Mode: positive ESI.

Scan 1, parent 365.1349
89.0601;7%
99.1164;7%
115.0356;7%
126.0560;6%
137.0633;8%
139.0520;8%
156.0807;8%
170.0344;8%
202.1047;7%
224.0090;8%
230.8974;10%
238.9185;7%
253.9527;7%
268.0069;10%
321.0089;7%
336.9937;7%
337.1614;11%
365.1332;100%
Tentative composition C20H22NaO5+. Another ion of the same compound would help confirm this. Eluted at 0.5 min.

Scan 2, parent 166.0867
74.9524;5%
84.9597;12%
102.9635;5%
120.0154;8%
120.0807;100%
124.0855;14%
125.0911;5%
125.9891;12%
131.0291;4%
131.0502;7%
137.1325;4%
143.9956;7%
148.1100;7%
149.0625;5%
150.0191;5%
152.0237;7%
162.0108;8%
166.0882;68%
Precursor loses CH2O2 to 120.0807. Fragments with one fitting formula: 120.0807 C8H10N+. Often a marker: 120.0807 (phenylalanine immonium); isomers are possible. Formula candidates: C9H12NO2+ (score 0.38, explains 23%). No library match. Eluted at 0.5 min.

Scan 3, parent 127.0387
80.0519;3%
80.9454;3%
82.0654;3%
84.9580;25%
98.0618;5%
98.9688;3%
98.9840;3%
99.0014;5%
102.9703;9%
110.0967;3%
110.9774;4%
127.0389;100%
Tentative composition C6H7O3+. A better scan would help confirm this. Eluted at 0.6 min.

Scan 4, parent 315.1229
105.0347;10% <C7H5O+ benzoyl>
149.0597;100% <C9H9O2+ (piece *CCOC(=O)c1ccccc1)>
150.0637;12%
Likely Diethylene glycol dibenzoate, O=C(OCCOCCOC(=O)c1ccccc1)c1ccccc1 (C18H18O5, [M+H]+). Eluted at 0.6 min.
Possible structures for C18H18O5 [M+H]+ (probability): Diethylene glycol dibenzoate, O=C(OCCOCCOC(=O)c1ccccc1)c1ccccc1, p=0.84 | not listed, p=0.16

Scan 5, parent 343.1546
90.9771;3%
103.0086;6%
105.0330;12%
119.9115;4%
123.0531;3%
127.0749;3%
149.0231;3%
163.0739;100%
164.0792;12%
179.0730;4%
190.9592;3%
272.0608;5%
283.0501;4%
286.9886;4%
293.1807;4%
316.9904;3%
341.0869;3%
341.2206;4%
Composition C20H23O5+; not identified further. A better scan would help confirm this. Eluted at 0.6 min.

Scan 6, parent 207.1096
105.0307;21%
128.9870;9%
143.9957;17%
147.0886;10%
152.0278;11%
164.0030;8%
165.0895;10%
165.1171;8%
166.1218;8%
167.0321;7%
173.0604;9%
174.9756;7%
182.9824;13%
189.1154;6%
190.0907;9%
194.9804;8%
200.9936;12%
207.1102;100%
Tentative composition C9H16N2NaO2+. Another ion of the same compound would help confirm this. Eluted at 0.7 min.

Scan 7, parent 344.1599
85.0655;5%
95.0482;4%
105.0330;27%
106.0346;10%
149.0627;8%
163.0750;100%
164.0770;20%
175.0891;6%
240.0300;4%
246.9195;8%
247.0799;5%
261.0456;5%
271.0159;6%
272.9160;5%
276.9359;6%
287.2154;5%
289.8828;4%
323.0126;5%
Tentative composition C20H23O5+. The selected precursor is its M+1 isotope peak. Eluted at 0.9 min.

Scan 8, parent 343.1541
105.0307;18%
139.1402;3%
149.0530;6%
163.0750;100% <C10H11O2+ loss of C10H12O3>
164.0774;13%
174.9673;5%
177.0100;6%
195.0810;5% <C14H11O+ loss of C6H12O4>
198.9793;4%
263.0424;6%
294.0120;5%
300.9059;5%
305.1483;5%
317.0373;9%
317.8768;6%
327.1859;4%
328.3772;7%
341.2390;4%
[M+H]+ of C20H22O5; a weak lead is Di(propylene glycol) dibenzoate, CC(COCC(C)OC(=O)c1ccccc1)OC(=O)c1ccccc1 or something close to it. A better scan would help confirm this. Eluted at 1.0 min.
Possible structures for C20H22O5 [M+H]+ (probability): Di(propylene glycol) dibenzoate, CC(COCC(C)OC(=O)c1ccccc1)OC(=O)c1ccccc1, p=0.42 | 2-(2-benzoyloxypropoxy)propyl benzoate, CC(COC(=O)c1ccccc1)OCC(C)OC(=O)c1ccccc1, p=0.07 | 3-(3-benzoyloxypropoxy)propyl benzoate, O=C(OCCCOCCCOC(=O)c1ccccc1)c1ccccc1, p=0.05 | not listed, p=0.46

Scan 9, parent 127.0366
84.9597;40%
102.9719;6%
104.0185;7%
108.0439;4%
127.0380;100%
Likely inorganic or metal-containing ion. Eluted at 1.6 min.

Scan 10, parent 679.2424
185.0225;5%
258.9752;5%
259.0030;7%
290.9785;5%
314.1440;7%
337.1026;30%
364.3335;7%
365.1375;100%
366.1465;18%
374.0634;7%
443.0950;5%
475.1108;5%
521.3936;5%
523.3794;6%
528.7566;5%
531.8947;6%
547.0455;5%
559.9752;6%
Tentative composition C35H35N8O5S+. A better scan would help confirm this. Eluted at 1.6 min.
Possible structures for C35H34N8O5S [M+H]+ (probability): [C-]#[N+]C(=Cc1cc2c(s1)-c1ccc(N(C)CCOC(=O)NCc3ccc(COc4nc(N)nc5nc[nH]c45)cc3)cc1C2(C)C)C(=O)OC, p=0.15 | COC(=O)C(C#N)=Cc1cc2c(s1)-c1ccc(N(C)CCOC(=O)NCc3ccc(COc4nc(N)nc5nc[nH]c45)cc3)cc1C2(C)C, p=0.09 | not listed, p=0.76

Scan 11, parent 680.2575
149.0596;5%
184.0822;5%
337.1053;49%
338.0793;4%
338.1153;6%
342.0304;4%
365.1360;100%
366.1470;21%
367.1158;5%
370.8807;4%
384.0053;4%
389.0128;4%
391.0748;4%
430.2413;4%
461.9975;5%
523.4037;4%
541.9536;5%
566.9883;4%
Formula candidates: C32H42NO15+ (score 0.24, explains 78%). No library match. Eluted at 1.7 min.

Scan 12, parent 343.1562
95.0457;5%
105.0328;11% <C7H5O+>
118.9190;7%
149.0574;5%
163.0742;100% <C10H11O2+ loss of C10H12O3>
164.0775;11%
178.9983;5%
191.0257;4%
199.1532;6%
204.9435;7%
228.9165;6%
241.1176;4%
255.1022;7% <C16H15O3+ loss of C4H8O2>
282.9003;8%
317.9939;8%
322.9677;5%
341.1468;9%
341.1706;6%
Likely Di(propylene glycol) dibenzoate, CC(COCC(C)OC(=O)c1ccccc1)OC(=O)c1ccccc1 or a close isomer (C20H22O5, [M+H]+). A better scan would help confirm this. Eluted at 1.7 min.
Possible structures for C20H22O5 [M+H]+ (probability): Di(propylene glycol) dibenzoate, CC(COCC(C)OC(=O)c1ccccc1)OC(=O)c1ccccc1, p=0.32 | 2-(2-benzoyloxypropoxy)propyl benzoate, CC(COC(=O)c1ccccc1)OCC(C)OC(=O)c1ccccc1, p=0.06 | 3-(3-benzoyloxypropoxy)propyl benzoate, O=C(OCCCOCCCOC(=O)c1ccccc1)c1ccccc1, p=0.05 | not listed, p=0.57

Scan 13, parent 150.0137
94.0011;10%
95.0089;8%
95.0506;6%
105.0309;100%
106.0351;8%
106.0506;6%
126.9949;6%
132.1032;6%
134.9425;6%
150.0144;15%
Formula: undetermined. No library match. Eluted at 2.0 min.

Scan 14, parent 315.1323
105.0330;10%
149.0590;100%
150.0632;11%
Formula candidates: C17H19N2O4+ (score 0.19, explains 84%). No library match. Eluted at 2.0 min.

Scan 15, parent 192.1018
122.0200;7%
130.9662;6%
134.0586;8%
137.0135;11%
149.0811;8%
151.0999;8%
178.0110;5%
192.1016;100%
Tentative composition C11H14NO2+. Eluted at 2.0 min.

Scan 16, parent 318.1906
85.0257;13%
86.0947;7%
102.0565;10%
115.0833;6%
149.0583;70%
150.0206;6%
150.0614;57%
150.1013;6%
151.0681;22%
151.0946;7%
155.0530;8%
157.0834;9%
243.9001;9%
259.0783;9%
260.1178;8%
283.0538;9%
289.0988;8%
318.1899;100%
Composition C15H28NO6+; not identified further. A better scan would help confirm this. Eluted at 2.1 min.

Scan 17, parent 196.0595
77.0411;7%
91.0529;5%
105.0367;18%
115.9557;6%
116.0088;6%
121.0282;100% <C7H5O2+ loss of C2H5NO2>
122.0311;5%
143.9813;7%
153.0515;9%
155.9656;6%
156.9605;9%
165.9831;8%
169.0741;7%
175.0271;8%
179.1002;4%
190.9682;7%
190.9969;6%
194.1126;4%
Composition C9H10NO4+; not identified further. A better scan would help confirm this. Eluted at 2.2 min.

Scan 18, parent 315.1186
105.0339;11% <C7H5O+>
149.0593;100% <C9H9O2+ loss of C7H11NaO3>
150.0627;13%
Tentative composition C16H20NaO5+. Another ion of the same compound would help confirm this. Eluted at 2.3 min.

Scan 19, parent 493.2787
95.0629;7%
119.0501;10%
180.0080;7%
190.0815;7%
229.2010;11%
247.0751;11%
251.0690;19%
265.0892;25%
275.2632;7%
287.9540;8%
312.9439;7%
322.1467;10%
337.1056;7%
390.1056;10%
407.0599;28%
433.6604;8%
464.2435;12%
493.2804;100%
Tentative composition C28H37N4O4+. A better scan would help confirm this. Eluted at 2.5 min.

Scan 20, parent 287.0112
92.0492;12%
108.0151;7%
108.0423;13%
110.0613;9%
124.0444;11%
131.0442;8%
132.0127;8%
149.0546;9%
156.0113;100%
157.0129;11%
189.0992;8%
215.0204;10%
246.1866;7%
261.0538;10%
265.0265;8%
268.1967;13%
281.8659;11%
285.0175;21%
Formula: undetermined. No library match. Eluted at 2.5 min.

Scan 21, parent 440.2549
147.0434;12% <C9H7O2+>
148.0480;6%
173.0152;4%
205.1411;5%
206.1193;29% <C12H16NO2+>
223.1468;11% <C17H19+>
259.1219;5%
277.1837;10%
294.2164;35% <C16H28N3O2+ loss of C9H6O2>
295.2133;5%
304.9330;4%
387.9922;5%
400.0761;7%
419.1269;5%
421.3423;6%
422.2085;5%
423.2567;5%
440.2537;100% <precursor>
Likely formula C25H33N3O4 ([M+H]+, ion C25H34N3O4+). Eluted at 2.6 min.
Possible structures for C25H33N3O4 [M+H]+ (probability): O=C(C=Cc1ccc(O)cc1)NCCCCNCCCNC(=O)CCc1ccc(O)cc1 (in silico), p=0.13 | O=C(C=Cc1ccc(O)cc1)NCCCNCCCCNC(=O)CCc1ccc(O)cc1 (in silico), p=0.04 | not listed, p=0.83

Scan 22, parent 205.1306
85.0263;1%
85.0499;2%
86.0958;2% <C5H12N+ loss of C5H6NNaO>
105.0330;7% <C7H5O+ loss of C3H13N2Na>
129.1016;2% <C6H13N2O+ loss of C4H5Na>
138.9379;1%
142.0975;1%
162.0143;1%
176.0748;2%
177.9870;1%
178.1197;17% <C9H17NNaO+ loss of HCN>
179.1148;2% <C8H16N2NaO+ loss of C2H2>
187.0953;2%
189.1115;2%
196.1238;1%
203.1062;2%
205.1305;100% <precursor>
Composition C10H18N2NaO+; not identified further. A better scan would help confirm this. Eluted at 3.0 min.

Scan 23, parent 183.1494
81.0720;3%
97.9654;4%
156.1042;5%
156.1384;100% <C9H18NO+ loss of HCN>
157.1429;7%
159.9710;11%
161.0986;4%
162.0954;4%
183.1480;41% <precursor>
Likely formula C10H18N2O ([M+H]+, ion C10H19N2O+). A better scan would help confirm this. Eluted at 3.0 min.

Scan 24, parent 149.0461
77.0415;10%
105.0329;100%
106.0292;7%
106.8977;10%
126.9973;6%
Likely formula C6H4N4O ([M+H]+, ion C6H5N4O+). Eluted at 3.2 min.

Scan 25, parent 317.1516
105.0326;17% <C7H5O+>
106.0370;3%
149.0589;100% <C9H9O2+ loss of C8H12N2O2>
150.0640;14%
Likely formula C17H20N2O4 ([M+H]+, ion C17H21N2O4+). Eluted at 3.2 min.

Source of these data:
Organism or sample type: Homo sapiens
Mass spectrometer: impact
Preparation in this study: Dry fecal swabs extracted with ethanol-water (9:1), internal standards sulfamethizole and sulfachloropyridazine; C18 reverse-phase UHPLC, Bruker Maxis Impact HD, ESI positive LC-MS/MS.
Time: day 0
Method: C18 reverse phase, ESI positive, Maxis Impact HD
Material: feces
Extract: ethanol-water (9:1)
Clinical group: healthy
Data set: Malawi Legume Study
